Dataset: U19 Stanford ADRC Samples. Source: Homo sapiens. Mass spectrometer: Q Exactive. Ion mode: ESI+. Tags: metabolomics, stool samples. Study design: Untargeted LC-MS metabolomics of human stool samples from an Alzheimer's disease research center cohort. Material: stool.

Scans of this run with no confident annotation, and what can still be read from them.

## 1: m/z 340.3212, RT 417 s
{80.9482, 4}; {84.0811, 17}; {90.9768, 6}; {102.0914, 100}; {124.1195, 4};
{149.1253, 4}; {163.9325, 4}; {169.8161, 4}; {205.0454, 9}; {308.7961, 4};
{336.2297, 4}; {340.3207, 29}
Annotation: Fragments with one fitting formula: 102.0914 C5H12NO+, 84.0811 C5H10N+. Commonly read as 84.0811 (lysine or pipecolate immonium), though other structures fit. Candidate ion formulas, none certain: C21H42NO2+ (42% of fragment height). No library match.

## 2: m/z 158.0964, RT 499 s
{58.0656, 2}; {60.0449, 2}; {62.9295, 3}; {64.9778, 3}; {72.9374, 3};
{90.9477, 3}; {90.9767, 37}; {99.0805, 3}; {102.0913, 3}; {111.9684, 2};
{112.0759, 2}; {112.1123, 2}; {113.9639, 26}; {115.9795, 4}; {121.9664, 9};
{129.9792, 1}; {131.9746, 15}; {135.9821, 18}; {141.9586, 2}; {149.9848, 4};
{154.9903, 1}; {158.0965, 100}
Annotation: Best ion formula, uncertain: C11H12N+. Another ion of the same compound would help confirm this.

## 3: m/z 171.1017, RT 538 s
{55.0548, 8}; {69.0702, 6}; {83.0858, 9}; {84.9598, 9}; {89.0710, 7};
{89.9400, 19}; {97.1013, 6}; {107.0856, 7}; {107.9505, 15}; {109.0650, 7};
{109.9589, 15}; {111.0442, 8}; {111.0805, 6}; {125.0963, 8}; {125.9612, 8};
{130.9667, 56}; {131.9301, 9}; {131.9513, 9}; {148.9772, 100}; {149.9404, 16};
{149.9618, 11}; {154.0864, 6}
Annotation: The ion is C9H15O3+. This scan alone may not settle the call. Much of the strong signal is not assigned to this ion.
